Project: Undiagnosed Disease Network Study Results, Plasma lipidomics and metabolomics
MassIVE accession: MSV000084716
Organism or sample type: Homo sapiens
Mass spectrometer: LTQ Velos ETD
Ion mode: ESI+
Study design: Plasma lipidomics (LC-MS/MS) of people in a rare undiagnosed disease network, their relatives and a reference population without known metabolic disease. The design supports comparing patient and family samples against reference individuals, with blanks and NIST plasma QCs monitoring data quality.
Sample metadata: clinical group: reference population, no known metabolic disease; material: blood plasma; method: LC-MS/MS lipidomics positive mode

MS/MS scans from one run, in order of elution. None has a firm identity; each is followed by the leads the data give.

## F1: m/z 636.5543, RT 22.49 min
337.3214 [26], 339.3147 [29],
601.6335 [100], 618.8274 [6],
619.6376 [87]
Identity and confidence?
Reads as inorganic or metal-containing ion.

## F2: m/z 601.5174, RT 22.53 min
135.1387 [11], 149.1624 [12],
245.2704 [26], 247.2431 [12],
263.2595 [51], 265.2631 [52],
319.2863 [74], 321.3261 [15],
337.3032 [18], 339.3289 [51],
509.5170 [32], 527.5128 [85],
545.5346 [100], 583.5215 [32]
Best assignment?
Best ion formula, uncertain: C39H69O4+. This scan alone may not settle the call.

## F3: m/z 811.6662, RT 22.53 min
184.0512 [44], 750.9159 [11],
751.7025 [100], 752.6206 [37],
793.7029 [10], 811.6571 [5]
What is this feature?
Best ion formula, uncertain: C47H92N2O6P+. This scan alone may not settle the call. Much of the strong signal is not assigned to this ion.

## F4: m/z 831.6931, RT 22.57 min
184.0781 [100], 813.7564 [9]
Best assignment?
Best ion formula, uncertain: C47H96N2O7P+. This scan alone may not settle the call. Much of the strong signal is not assigned to this ion.

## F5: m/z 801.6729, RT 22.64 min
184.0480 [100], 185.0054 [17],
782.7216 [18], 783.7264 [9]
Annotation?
Best ion formula, uncertain: C46H92N2O6P+. The selected precursor is its M+2 isotope peak.

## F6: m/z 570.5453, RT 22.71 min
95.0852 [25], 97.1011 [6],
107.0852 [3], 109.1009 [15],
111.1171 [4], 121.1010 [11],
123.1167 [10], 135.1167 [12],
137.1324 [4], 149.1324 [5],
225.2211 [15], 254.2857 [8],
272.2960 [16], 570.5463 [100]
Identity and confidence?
Best ion formula, uncertain: C35H72NO4+. This scan alone may not settle the call.
Annotated peaks: 570.5463: C35H72NO4+ (precursor); 225.2211: C15H29O+; 149.1324: C11H17+; 137.1324: C10H17+; 135.1167: C10H15+; 123.1167: C9H15+; 121.1010: C9H13+; 111.1171: C8H15+; 109.1009: C8H13+; 107.0852: C8H11+; 97.1011: C7H13+; 95.0852: C7H11+

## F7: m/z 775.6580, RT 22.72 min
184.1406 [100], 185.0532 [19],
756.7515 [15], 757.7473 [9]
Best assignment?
Best ion formula, uncertain: C44H90N2O6P+. The selected precursor is its M+2 isotope peak.

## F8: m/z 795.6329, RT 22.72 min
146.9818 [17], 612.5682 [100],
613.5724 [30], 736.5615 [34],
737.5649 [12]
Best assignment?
Ion C44H89N2NaO6P+, likely [M+Na]+ of C44H89N2O6P; structure open.
Annotated peaks: 736.5615: C41H80NNaO6P+ loss of C3H9N; 146.9818: C2H5NaO4P+

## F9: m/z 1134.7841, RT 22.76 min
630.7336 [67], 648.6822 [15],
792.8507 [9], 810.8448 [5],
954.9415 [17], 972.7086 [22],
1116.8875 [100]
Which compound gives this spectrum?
Best ion formula, uncertain: C60H112NO18+. This scan alone may not settle the call.

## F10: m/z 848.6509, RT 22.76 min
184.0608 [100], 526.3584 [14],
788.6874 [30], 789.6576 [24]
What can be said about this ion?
Ion C50H91NO7P+, likely [M+H]+ of C50H90NO7P; structure open. This scan alone may not settle the call.
Annotated peaks: 184.0608: C8H10NO4+

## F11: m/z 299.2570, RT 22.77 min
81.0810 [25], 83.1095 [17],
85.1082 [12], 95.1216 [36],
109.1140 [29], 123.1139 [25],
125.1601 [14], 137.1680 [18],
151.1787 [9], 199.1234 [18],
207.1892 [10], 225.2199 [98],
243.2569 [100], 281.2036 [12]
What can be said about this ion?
Best ion formula, uncertain: C18H35O3+.

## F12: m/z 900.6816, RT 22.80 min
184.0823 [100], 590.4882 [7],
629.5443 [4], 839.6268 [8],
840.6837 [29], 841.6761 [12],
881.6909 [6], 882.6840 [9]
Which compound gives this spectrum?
Best ion formula, uncertain: C54H95NO7P+. This scan alone may not settle the call.

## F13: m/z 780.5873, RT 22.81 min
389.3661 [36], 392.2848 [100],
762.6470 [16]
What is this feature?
Best ion formula, uncertain: C45H83NO7P+.

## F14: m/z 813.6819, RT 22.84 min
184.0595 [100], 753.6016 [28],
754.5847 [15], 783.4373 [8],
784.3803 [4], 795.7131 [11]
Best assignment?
Best ion formula, uncertain: C47H94N2O6P+. This scan alone may not settle the call.

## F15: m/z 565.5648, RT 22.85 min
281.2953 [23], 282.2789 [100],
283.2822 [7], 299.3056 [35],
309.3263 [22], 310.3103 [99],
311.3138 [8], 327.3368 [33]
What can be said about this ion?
Likely N-[2-(hexadecanoylamino)ethyl]octadecanamide, CCCCCCCCCCCCCCCCCC(=O)NCCNC(=O)CCCCCCCCCCCCCCC or a close isomer (C36H72N2O2, [M+H]+).
Candidates for C36H72N2O2 [M+H]+, with the chance of each: 73% N-[2-(hexadecanoylamino)ethyl]octadecanamide, CCCCCCCCCCCCCCCCCC(=O)NCCNC(=O)CCCCCCCCCCCCCCC; 27% none of these
Annotated peaks: 327.3368: C20H43N2O+; 310.3103: C20H40NO+; 309.3263: C20H41N2+; 299.3056: C18H39N2O+; 282.2789: C18H36NO+; 281.2953: C18H37N2+

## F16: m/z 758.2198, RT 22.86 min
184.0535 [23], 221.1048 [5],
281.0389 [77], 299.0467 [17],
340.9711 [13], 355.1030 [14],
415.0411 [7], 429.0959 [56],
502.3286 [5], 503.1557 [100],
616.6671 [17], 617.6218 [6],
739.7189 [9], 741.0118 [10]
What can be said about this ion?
Reads as siloxane background ion. This scan alone may not settle the call.

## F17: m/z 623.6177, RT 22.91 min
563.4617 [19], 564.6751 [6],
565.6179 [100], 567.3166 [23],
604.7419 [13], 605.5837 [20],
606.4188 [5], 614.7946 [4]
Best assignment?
Reads as inorganic or metal-containing ion. This scan alone may not settle the call.

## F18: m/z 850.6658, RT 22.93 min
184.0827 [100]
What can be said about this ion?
Best ion formula, uncertain: C50H93NO7P+. This scan alone may not settle the call.

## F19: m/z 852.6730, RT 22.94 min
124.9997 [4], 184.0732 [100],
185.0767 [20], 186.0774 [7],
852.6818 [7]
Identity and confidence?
Probably PC O-42:5, C50H92NO7P, as [M+H]+. The selected precursor is its M+2 isotope peak.

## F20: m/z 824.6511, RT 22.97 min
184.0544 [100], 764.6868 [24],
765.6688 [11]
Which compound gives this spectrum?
Best ion formula, uncertain: C48H91NO7P+. This scan alone may not settle the call. Much of the strong signal is not assigned to this ion.

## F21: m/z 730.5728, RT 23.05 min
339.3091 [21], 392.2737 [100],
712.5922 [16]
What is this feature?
The ion is C41H81NO7P+. This scan alone may not settle the call.

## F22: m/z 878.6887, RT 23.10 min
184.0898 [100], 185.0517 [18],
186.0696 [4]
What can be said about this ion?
Best ion formula, uncertain: C52H95NO7P+. The selected precursor is its M+2 isotope peak.

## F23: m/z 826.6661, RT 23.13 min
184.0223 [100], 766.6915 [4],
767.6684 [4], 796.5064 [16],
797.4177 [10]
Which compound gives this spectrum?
Best ion formula, uncertain: C48H93NO7P+. This scan alone may not settle the call.

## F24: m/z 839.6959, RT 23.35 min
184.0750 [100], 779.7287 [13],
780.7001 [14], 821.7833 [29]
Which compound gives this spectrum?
Ion C49H96N2O6P+, likely [M+H]+ of C49H95N2O6P; structure open. This scan alone may not settle the call.
Annotated peaks: 780.7001: C48H95NO4P+ loss of CHNO2; 184.0750: C12H10NO+

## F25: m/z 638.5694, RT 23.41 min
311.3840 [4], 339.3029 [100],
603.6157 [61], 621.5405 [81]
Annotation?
Best ion formula, uncertain: C39H76NO5+.

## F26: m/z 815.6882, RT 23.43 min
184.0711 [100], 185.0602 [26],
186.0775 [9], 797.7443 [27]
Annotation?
Best ion formula, uncertain: C47H94N2O6P+. The selected precursor is its M+2 isotope peak.

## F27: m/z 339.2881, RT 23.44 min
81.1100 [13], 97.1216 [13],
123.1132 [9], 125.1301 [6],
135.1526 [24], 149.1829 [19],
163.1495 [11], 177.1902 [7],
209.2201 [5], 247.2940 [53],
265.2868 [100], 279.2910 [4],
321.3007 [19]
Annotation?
Best ion formula, uncertain: C21H39O3+. This scan alone may not settle the call.

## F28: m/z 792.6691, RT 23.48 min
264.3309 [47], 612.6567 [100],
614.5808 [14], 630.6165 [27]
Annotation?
Tentatively the lipid HexCer 42:2;O2 (C48H91NO8, [M+H-H2O]+). This scan alone may not settle the call.
Annotated peaks: 630.6165: C42H80NO2+

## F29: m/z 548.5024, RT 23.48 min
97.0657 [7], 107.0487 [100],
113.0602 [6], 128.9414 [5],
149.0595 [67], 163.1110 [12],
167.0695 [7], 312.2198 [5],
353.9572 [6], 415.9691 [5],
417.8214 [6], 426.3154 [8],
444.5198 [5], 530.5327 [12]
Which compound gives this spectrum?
Likely Irganox 1076, CCCCCCCCCCCCCCCCCCOC(=O)CCc1cc(C(C)(C)C)c(O)c(C(C)(C)C)c1 or a close isomer (C35H62O3, [M+NH4]+).
Candidates for C35H62O3 [M+NH4]+, with the chance of each: 39% Irganox 1076, CCCCCCCCCCCCCCCCCCOC(=O)CCc1cc(C(C)(C)C)c(O)c(C(C)(C)C)c1; 13% docosyl 3-(3-tert-butyl-4-hydroxyphenyl)propanoate, CCCCCCCCCCCCCCCCCCCCCCOC(=O)CCc1ccc(O)c(C(C)(C)C)c1; 7% hexacosyl 3-(4-hydroxyphenyl)propanoate, CCCCCCCCCCCCCCCCCCCCCCCCCCOC(=O)CCc1ccc(O)cc1; 4% CCCCCCCCCCCCCCC(CCC)OC(=O)CCc1cc(C(C)(C)C)c(O)c(C(C)(C)C)c1; 4% CCCCCCCCCCCC(CCCCCC)OC(=O)CCc1cc(C(C)(C)C)c(O)c(C(C)(C)C)c1; 33% none of these
Annotated peaks: 167.0695: C9H11O3+; 163.1110: C11H15O+; 149.0595: C9H9O2+; 113.0602: C6H9O2+; 107.0487: C7H7O+
